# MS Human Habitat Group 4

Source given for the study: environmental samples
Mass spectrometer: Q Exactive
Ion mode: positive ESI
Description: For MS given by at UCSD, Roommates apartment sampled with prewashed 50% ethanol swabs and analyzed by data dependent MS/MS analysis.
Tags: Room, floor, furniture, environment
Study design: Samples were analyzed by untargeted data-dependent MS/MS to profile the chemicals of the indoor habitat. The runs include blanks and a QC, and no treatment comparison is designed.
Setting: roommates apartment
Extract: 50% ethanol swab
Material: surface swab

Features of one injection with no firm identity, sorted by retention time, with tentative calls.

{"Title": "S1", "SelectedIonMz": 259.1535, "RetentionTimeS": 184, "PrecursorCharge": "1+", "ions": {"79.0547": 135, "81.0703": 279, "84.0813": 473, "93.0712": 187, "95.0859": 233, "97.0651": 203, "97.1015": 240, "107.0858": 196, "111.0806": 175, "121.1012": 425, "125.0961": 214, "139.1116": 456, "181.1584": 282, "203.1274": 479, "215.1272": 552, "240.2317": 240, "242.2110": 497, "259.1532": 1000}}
Neutral losses: C6H10O5 to 97.1015. By mass alone: 125.0961 C8H13O+, 121.1012 C9H13+, 111.0806 C7H11O+, 107.0858 C8H11+, 97.1015 C7H13+, 97.0651 C6H9O+, 95.0859 C7H11+, 84.0813 C5H10N+, 81.0703 C6H9+, 79.0547 C6H7+.

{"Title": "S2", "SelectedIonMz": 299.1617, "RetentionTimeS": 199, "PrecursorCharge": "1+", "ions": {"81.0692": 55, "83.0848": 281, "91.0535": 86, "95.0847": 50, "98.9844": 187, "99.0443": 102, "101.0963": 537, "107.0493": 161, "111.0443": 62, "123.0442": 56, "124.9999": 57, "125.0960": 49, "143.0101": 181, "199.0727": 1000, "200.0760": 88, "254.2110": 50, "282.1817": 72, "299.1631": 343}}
Tentatively Bis(2-butoxyethyl) hydrogen phosphate, CCCCOCCOP(=O)(O)OCCOCCCC (C12H27O6P, [M+H]+). Confidence 0.58.
Structure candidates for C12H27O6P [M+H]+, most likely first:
- Bis(2-butoxyethyl) hydrogen phosphate, CCCCOCCOP(=O)(O)OCCOCCCC 58%
- none of these 42%
Fragment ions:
- 299.1631 = precursor
- 199.0727 = C6H16O5P+
- 143.0101 = C2H8O5P+
- 125.0960 = C8H13O+
- 124.9999 = C2H6O4P+
- 123.0442 = C7H7O2+
- 111.0443 = C6H7O2+
- 107.0493 = C7H7O+
- 101.0963 = C6H13O+
- 99.0443 = C5H7O2+
- 98.9844 = H4O4P+
- 95.0847 = C7H11+
- 91.0535 = C7H7+
- 83.0848 = C6H11+
- 81.0692 = C6H9+

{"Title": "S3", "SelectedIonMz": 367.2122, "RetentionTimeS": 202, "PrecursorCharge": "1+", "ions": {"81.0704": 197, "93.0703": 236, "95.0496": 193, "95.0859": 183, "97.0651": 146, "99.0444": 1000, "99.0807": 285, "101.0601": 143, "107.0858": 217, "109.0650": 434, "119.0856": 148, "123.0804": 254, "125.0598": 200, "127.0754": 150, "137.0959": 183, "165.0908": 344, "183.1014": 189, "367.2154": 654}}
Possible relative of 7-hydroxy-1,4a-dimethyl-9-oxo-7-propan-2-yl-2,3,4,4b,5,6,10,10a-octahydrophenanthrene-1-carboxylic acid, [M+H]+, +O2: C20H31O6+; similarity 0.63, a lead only. Candidate ion formulas, none certain: C20H31O6+, score 0.57. Assuming C20H31O6+: fragment formulas: 183.1014 C10H15O3+, 165.0908 C10H13O2+, 137.0959 C9H13O+, 127.0754 C7H11O2+, 125.0598 C7H9O2+, 123.0804 C8H11O+, 119.0856 C9H11+, 109.0650 C7H9O+, 107.0858 C8H11+, 101.0601 C5H9O2+, 99.0807 C6H11O+, 99.0444 C5H7O2+, 97.0651 C6H9O+, 95.0859 C7H11+, 95.0496 C6H7O+, 93.0703 C7H9+, 81.0704 C6H9+.

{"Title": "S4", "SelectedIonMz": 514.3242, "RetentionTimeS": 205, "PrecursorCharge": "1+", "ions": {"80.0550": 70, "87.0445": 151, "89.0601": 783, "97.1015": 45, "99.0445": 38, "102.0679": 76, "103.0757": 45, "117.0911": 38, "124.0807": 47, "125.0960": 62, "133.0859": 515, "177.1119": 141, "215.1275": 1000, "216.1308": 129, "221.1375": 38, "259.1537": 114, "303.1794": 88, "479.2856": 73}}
Likely formula C23H44O11 ([M+NH4]+, ion C23H48NO11+). Confidence 0.78.
Fragment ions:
- 479.2856 = C23H43O10+ loss of H2O + NH3
- 259.1537 = C13H23O5+
- 215.1275 = C11H19O4+
- 177.1119 = C8H17O4+
- 125.0960 = C8H13O+
- 103.0757 = C5H11O2+
- 97.1015 = C7H13+
- 89.0601 = C4H9O2+
- 87.0445 = C4H7O2+

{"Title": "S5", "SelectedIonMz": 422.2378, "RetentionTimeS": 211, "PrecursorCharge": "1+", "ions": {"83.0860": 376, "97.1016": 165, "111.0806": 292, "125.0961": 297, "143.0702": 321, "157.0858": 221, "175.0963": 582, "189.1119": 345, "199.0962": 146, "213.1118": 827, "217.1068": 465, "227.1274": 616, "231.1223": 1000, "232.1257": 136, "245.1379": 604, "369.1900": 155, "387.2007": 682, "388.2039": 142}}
Tentative composition C19H36NO9+.
Fragment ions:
- 387.2007 = C19H31O8+ loss of H2O + NH3
- 369.1900 = C19H29O7+ loss of 2 H2O + NH3
- 245.1379 = C12H21O5+
- 231.1223 = C11H19O5+
- 227.1274 = C12H19O4+
- 217.1068 = C10H17O5+
- 213.1118 = C11H17O4+
- 199.0962 = C10H15O4+
- 189.1119 = C9H17O4+
- 175.0963 = C8H15O4+
- 157.0858 = C8H13O3+
- 143.0702 = C7H11O3+
- 125.0961 = C8H13O+
- 111.0806 = C7H11O+
- 97.1016 = C7H13+
- 83.0860 = C6H11+

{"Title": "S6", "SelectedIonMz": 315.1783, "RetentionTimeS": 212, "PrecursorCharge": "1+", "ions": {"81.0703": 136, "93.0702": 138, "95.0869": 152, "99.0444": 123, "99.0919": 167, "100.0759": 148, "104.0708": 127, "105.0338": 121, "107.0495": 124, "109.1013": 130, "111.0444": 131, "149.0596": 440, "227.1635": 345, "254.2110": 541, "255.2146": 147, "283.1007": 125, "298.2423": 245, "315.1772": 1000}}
By mass alone: 111.0444 C6H7O2+, 109.1013 C8H13+, 107.0495 C7H7O+, 104.0708 C4H10NO2+, 100.0759 C5H10NO+, 99.0919 C5H11N2+, 99.0444 C5H7O2+, 93.0702 C7H9+, 81.0703 C6H9+.

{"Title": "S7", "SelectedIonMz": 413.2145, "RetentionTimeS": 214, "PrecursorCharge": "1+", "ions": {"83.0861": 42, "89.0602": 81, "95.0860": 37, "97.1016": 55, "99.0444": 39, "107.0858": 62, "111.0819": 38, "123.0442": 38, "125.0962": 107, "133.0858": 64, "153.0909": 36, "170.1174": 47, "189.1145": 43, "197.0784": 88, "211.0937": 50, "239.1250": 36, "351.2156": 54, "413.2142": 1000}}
By mass alone: 125.0962 C8H13O+, 123.0442 C7H7O2+, 107.0858 C8H11+, 99.0444 C5H7O2+, 97.1016 C7H13+, 95.0860 C7H11+, 89.0602 C4H9O2+, 83.0861 C6H11+.

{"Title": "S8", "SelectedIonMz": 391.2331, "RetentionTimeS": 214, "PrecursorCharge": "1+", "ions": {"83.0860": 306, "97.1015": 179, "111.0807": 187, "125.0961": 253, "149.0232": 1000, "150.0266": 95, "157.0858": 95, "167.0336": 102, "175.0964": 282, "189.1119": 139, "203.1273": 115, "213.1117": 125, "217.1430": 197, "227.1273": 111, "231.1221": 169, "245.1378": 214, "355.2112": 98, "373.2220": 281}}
Tentative composition C19H35O8+.
Fragment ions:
- 373.2220 = C19H33O7+ loss of H2O
- 355.2112 = C19H31O6+ loss of 2 H2O
- 245.1378 = C12H21O5+
- 231.1221 = C11H19O5+
- 227.1273 = C12H19O4+
- 217.1430 = C11H21O4+
- 213.1117 = C11H17O4+
- 203.1273 = C10H19O4+
- 189.1119 = C9H17O4+
- 175.0964 = C8H15O4+
- 167.0336 = C8H7O4+
- 157.0858 = C8H13O3+
- 149.0232 = C8H5O3+
- 125.0961 = C8H13O+
- 111.0807 = C7H11O+
- 97.1015 = C7H13+
- 83.0860 = C6H11+

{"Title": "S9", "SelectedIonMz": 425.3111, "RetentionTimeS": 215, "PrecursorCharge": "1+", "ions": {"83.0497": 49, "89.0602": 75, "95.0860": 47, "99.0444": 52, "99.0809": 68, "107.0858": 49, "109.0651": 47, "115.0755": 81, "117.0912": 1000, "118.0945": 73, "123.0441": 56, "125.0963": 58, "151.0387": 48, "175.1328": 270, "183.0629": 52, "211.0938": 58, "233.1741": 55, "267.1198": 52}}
Likely PPG (7), CC(O)COC(C)COC(C)COC(C)COC(C)COC(C)COC(C)CO or a close isomer (C21H44O8, [M+H]+). Likely class: Organooxygen compounds. Confidence 0.77.
Structure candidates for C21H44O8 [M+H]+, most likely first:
- PPG (7), CC(O)COC(C)COC(C)COC(C)COC(C)COC(C)COC(C)CO 34%
- OCCCOCCCOCCCOCCCOCCCOCCCOCCCO 5%
- CC(O)COCC(C)OCC(C)OCC(C)OCC(C)OCC(C)OCC(C)O 4%
- none of these 57%
Fragment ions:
- 233.1741 = C12H25O4+
- 175.1328 = C9H19O3+
- 151.0387 = C8H7O3+
- 125.0963 = C8H13O+
- 123.0441 = C7H7O2+
- 117.0912 = C6H13O2+
- 115.0755 = C6H11O2+
- 109.0651 = C7H9O+
- 107.0858 = C8H11+
- 99.0809 = C6H11O+
- 99.0444 = C5H7O2+
- 95.0860 = C7H11+
- 89.0602 = C4H9O2+
- 83.0497 = C5H7O+

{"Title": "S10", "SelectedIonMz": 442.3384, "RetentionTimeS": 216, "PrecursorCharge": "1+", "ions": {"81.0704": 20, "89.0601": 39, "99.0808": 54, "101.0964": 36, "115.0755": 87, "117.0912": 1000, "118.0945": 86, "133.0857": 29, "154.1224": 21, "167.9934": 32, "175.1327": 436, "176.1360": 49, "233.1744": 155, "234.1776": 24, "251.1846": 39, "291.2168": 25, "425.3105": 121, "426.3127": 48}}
Likely PPG (7), CC(O)COC(C)COC(C)COC(C)COC(C)COC(C)COC(C)CO or a close isomer (C21H44O8, [M+NH4]+). Likely class: Organooxygen compounds. Confidence 0.79.
Structure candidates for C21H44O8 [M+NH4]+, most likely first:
- PPG (7), CC(O)COC(C)COC(C)COC(C)COC(C)COC(C)COC(C)CO 44%
- OCCCOCCCOCCCOCCCOCCCOCCCOCCCO 10%
- CC(O)COCC(C)OCC(C)OCC(C)OCC(C)OCC(C)OCC(C)O 7%
- none of these 39%
Fragment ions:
- 425.3105 = C21H45O8+ loss of NH3
- 233.1744 = C12H25O4+
- 175.1327 = C9H19O3+
- 117.0912 = C6H13O2+
- 115.0755 = C6H11O2+
- 99.0808 = C6H11O+

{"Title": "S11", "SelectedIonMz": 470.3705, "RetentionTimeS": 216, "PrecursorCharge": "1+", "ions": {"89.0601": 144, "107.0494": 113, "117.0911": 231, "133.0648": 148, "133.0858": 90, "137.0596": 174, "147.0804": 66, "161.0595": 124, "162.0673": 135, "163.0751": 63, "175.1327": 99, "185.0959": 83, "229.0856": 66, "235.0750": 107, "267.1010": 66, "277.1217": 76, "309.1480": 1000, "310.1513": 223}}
Tentative composition C23H52NO8+. This scan alone may not settle the call. Some main peaks are unassigned, so the spectrum may be mixed.

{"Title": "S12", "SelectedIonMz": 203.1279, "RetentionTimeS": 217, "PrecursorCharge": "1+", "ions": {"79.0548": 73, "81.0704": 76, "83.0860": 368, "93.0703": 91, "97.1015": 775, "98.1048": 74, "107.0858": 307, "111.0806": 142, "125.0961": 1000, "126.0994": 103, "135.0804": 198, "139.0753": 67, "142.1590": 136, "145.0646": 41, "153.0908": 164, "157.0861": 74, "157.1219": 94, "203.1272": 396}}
Tentatively COC(=O)CCCCCCCC(=O)O (C10H18O4, [M+H]+). Confidence 0.63.
Structure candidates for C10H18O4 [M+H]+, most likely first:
- COC(=O)CCCCCCCC(=O)O 63%
- Sebacic acid, O=C(O)CCCCCCCCC(=O)O 9%
- none of these 28%
Fragment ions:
- 203.1272 = precursor
- 157.1219 = C9H17O2+ loss of CH2O2
- 157.0861 = C8H13O3+ loss of C2H6O
- 153.0908 = C9H13O2+ loss of CH6O2
- 139.0753 = C8H11O2+ loss of C2H8O2
- 135.0804 = C9H11O+ loss of CH8O3
- 125.0961 = C8H13O+ loss of C2H6O3
- 111.0806 = C7H11O+ loss of C3H8O3
- 107.0858 = C8H11+ loss of C2H8O4
- 97.1015 = C7H13+
- 93.0703 = C7H9+
- 83.0860 = C6H11+
- 81.0704 = C6H9+
- 79.0548 = C6H7+

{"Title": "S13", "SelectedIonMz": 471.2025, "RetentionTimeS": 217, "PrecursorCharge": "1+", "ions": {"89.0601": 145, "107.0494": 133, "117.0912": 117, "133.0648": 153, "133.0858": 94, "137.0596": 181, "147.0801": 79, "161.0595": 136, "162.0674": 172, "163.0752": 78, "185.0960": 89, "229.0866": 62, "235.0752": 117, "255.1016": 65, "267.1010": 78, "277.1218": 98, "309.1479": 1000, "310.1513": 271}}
Tentative composition C26H31O8+. Confidence 0.75.
Fragment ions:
- 309.1479 = C20H21O3+
- 277.1218 = C19H17O2+
- 267.1010 = C17H15O3+
- 255.1016 = C16H15O3+
- 235.0752 = C16H11O2+
- 229.0866 = C14H13O3+
- 185.0960 = C13H13O+
- 163.0752 = C10H11O2+
- 162.0674 = C10H10O2+•
- 161.0595 = C10H9O2+
- 147.0801 = C10H11O+
- 137.0596 = C8H9O2+
- 133.0648 = C9H9O+
- 117.0912 = C6H13O2+
- 107.0494 = C7H7O+
- 89.0601 = C4H9O2+

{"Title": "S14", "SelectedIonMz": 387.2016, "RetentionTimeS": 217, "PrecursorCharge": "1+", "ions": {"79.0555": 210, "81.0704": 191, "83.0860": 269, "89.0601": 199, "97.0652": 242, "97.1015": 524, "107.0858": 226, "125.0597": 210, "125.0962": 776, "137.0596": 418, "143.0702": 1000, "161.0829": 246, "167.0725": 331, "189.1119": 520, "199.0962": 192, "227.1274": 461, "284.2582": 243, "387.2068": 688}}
Candidate ion formulas, none certain: C20H27N4O4+, score 0.21. By mass alone: 125.0962 C8H13O+, 125.0597 C7H9O2+, 107.0858 C8H11+, 97.1015 C7H13+, 97.0652 C6H9O+, 89.0601 C4H9O2+, 83.0860 C6H11+, 81.0704 C6H9+.

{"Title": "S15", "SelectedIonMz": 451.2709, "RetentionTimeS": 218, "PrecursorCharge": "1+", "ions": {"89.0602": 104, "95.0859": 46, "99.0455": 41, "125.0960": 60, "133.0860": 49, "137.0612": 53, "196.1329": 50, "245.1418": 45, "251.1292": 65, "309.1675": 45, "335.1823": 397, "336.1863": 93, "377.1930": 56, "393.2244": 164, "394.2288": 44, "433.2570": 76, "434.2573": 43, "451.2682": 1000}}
By mass alone: 95.0859 C7H11+, 89.0602 C4H9O2+.

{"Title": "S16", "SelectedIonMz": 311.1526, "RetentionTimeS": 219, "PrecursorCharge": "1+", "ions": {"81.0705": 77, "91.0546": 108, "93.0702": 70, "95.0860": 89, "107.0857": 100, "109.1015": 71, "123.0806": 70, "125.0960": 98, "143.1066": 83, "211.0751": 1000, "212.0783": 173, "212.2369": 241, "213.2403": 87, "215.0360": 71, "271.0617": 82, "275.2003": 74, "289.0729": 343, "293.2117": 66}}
By mass alone: 143.1066 C8H15O2+, 123.0806 C8H11O+, 109.1015 C8H13+, 107.0857 C8H11+, 95.0860 C7H11+, 93.0702 C7H9+, 91.0546 C7H7+, 81.0705 C6H9+.

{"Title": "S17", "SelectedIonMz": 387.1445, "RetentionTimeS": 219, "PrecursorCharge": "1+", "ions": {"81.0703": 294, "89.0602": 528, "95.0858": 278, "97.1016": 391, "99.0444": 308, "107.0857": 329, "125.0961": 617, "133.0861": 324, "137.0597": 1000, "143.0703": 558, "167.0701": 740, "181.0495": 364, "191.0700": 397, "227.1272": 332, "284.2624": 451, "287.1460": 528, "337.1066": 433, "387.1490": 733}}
Candidate ion formulas, none certain: C21H23O7+, score 0.43; C16H28NaO7S+, score 0.09. By mass alone: 143.0703 C7H11O3+, 125.0961 C8H13O+, 107.0857 C8H11+, 99.0444 C5H7O2+, 97.1016 C7H13+, 95.0858 C7H11+, 89.0602 C4H9O2+, 81.0703 C6H9+.

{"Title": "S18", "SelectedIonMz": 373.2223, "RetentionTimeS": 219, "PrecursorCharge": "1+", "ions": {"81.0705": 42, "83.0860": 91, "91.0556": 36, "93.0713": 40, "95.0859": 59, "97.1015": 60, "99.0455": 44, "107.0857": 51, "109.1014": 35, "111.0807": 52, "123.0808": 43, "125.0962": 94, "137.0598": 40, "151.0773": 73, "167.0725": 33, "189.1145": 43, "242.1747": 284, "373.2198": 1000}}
Tentative composition C19H33O7+. This scan alone may not settle the call.

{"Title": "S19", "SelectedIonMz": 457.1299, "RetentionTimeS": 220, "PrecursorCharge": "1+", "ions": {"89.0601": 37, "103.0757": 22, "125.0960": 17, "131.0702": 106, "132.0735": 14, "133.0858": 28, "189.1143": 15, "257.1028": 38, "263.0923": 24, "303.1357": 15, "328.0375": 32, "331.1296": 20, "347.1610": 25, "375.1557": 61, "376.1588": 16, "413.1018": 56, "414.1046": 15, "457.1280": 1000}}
By mass alone: 103.0757 C5H11O2+, 89.0601 C4H9O2+.

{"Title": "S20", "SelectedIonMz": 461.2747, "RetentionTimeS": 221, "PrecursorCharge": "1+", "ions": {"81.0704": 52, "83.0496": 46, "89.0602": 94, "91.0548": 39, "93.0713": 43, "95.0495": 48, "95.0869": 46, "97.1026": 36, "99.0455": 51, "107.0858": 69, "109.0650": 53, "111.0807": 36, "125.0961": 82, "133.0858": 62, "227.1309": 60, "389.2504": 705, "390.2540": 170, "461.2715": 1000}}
By mass alone: 125.0961 C8H13O+, 111.0807 C7H11O+, 109.0650 C7H9O+, 107.0858 C8H11+, 95.0495 C6H7O+, 91.0548 C7H7+, 89.0602 C4H9O2+, 83.0496 C5H7O+, 81.0704 C6H9+.

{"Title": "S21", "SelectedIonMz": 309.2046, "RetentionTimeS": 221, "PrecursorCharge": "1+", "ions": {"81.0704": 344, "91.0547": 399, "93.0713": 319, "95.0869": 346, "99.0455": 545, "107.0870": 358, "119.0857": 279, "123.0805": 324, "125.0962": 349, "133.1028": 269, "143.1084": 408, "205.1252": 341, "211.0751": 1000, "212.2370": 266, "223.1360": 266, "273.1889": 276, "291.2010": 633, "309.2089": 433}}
Composition C18H29O4+; not identified further. This scan alone may not settle the call.

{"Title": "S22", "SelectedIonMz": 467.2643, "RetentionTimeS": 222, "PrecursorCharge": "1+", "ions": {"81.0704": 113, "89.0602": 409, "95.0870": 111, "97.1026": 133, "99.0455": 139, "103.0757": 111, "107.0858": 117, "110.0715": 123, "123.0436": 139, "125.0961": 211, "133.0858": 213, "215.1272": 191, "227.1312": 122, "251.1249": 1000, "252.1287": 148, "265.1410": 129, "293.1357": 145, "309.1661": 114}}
By mass alone: 125.0961 C8H13O+, 107.0858 C8H11+, 103.0757 C5H11O2+, 89.0602 C4H9O2+, 81.0704 C6H9+.

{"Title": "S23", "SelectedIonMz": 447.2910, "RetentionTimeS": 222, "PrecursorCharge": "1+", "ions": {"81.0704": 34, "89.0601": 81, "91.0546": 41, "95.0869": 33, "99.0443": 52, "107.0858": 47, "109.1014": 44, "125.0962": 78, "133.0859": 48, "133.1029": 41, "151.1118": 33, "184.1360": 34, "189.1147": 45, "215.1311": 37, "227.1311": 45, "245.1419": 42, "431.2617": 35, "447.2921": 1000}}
Tentative composition C21H44NaO8+. This ion alone may not settle the call.

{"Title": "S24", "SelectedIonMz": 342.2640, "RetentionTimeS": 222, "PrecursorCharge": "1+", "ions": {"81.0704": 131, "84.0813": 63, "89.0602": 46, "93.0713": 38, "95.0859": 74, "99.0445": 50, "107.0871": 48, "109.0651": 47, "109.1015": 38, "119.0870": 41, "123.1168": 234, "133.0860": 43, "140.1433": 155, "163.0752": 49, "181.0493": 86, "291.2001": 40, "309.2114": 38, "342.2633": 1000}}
Candidate ion formulas, none certain: C19H36NO4+, score 0.74. Assuming C19H36NO4+: peaks explained: 163.0752 C10H11O2+, 140.1433 C9H18N+, 123.1168 C9H15+, 109.1015 C8H13+, 109.0651 C7H9O+, 99.0445 C5H7O2+, 95.0859 C7H11+, 84.0813 C5H10N+, 81.0704 C6H9+.

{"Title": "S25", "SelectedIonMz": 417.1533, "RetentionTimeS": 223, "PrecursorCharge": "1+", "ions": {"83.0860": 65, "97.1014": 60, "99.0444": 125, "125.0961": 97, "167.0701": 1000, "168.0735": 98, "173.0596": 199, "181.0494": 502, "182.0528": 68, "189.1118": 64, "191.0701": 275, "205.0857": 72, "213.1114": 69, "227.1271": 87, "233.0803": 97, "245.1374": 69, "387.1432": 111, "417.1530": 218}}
Tentative composition C22H25O8+. This scan alone may not settle the call. Confidence 0.86.
Structure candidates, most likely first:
- Ciwujiatone, COc1cc(C(=O)C2COC(c3cc(OC)c(O)c(OC)c3)C2CO)cc(OC)c1O as [M+H-H2O]+ 13%
- COc1cc(C2OCC3C(c4cc(OC)c5c(c4)OCO5)OCC23)cc(OC)c1O as [M+H]+ 3%
- none of these 84%
Fragment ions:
- 417.1530 = precursor
- 387.1432 = C21H23O7+ loss of CH2O
- 233.0803 = C13H13O4+
- 227.1271 = C12H19O4+
- 213.1114 = C11H17O4+
- 205.0857 = C12H13O3+
- 191.0701 = C11H11O3+
- 189.1118 = C9H17O4+
- 181.0494 = C9H9O4+
- 173.0596 = C11H9O2+
- 167.0701 = C9H11O3+
- 125.0961 = C8H13O+
- 99.0444 = C5H7O2+
- 97.1014 = C7H13+
- 83.0860 = C6H11+
